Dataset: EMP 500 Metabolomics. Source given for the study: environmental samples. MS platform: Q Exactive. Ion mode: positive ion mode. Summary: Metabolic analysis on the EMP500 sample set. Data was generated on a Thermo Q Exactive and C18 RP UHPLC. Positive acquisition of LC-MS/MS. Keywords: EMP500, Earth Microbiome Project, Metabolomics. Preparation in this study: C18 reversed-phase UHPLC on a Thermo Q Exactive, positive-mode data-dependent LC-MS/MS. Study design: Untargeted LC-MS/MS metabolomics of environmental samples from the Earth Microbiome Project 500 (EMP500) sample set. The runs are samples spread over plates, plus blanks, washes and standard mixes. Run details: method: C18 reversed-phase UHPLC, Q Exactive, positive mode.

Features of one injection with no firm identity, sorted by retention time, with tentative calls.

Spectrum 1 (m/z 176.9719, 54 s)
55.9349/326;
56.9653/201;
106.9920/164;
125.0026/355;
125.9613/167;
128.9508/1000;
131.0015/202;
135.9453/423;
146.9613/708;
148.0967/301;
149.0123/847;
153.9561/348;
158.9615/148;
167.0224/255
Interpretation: Reads as inorganic or metal-containing ion. Estimated probability 0.80.

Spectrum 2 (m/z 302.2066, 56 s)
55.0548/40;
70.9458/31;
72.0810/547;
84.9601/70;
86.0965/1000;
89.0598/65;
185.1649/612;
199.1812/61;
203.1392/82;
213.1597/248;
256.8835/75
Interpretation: Tentatively Ile-Val-Ala, CCC(C)C(N)C(=O)NC(C(=O)NC(C)C(=O)O)C(C)C or a related isomer (C14H27N3O4, [M+H]+). Class: Polypeptides. Estimated probability 0.51.
Candidates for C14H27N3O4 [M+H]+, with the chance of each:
- 0.24 Ile-Val-Ala, CCC(C)C(N)C(=O)NC(C(=O)NC(C)C(=O)O)C(C)C
- 0.04 Val-Ile-Ala, CCC(C)C(NC(=O)C(N)C(C)C)C(=O)NC(C)C(=O)O
- 0.03 Leu-Val-Ala, CC(C)CC(N)C(=O)NC(C(=O)NC(C)C(=O)O)C(C)C
- 0.69 none of these

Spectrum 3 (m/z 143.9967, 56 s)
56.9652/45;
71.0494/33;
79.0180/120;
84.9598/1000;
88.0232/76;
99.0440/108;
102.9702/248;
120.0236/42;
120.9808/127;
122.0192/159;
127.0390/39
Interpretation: Reads as inorganic or metal-containing ion. Estimated probability 0.80.

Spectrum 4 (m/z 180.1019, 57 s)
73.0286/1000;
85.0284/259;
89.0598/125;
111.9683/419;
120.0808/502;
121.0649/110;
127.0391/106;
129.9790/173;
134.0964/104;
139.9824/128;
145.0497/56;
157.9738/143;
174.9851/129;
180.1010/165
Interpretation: Precursor loses CH2O2 to 134.0964, C2H4O2 to 120.0808. C10H14NO2+; most likely C10H13NO2 as [M+H]+. No structure assigned. Estimated probability 0.77.

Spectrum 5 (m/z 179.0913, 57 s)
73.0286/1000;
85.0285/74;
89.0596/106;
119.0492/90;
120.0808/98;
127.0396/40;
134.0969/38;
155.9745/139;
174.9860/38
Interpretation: C7H15O5+; most likely C7H14O5 as [M+H]+. No structure assigned. This scan alone may not settle the call. Estimated probability 0.77.
Candidates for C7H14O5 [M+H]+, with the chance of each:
- 0.16 2-ethoxyoxane-3,4,5-triol, CCOC1OCC(O)C(O)C1O
- 0.04 5,6-dimethoxyoxane-3,4-diol, COC1OCC(O)C(O)C1OC
- 0.80 none of these

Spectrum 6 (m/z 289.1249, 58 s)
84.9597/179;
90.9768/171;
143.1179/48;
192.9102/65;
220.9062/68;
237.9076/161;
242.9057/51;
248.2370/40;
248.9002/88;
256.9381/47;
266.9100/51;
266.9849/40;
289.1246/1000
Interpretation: Reads as inorganic or metal-containing ion. Estimated probability 0.80.

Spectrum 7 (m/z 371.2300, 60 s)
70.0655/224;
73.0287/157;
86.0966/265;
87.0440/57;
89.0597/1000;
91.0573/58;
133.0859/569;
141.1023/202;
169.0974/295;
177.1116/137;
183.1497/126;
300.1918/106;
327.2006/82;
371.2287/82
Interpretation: Ion formula probably C17H31N4O5+. This scan alone may not settle the call. Estimated probability 0.57.
Candidates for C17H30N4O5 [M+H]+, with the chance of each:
- 0.10 CCC(C)C(NC(=O)C1CCCN1C(=O)C(C)N)C(=O)NC(C)C(=O)O (in silico)
- 0.90 none of these

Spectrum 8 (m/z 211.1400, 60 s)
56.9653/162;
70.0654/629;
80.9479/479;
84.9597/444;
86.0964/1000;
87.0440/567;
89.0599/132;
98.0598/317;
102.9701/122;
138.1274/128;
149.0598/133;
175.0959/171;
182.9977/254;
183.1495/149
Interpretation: Small ions: 138.1274 C9H16N+, 89.0599 C4H9O2+, 87.0440 C4H7O2+, 86.0964 C5H12N+, 70.0654 C4H8N+. Formula candidates: C6H19N4O4+ 0.09.
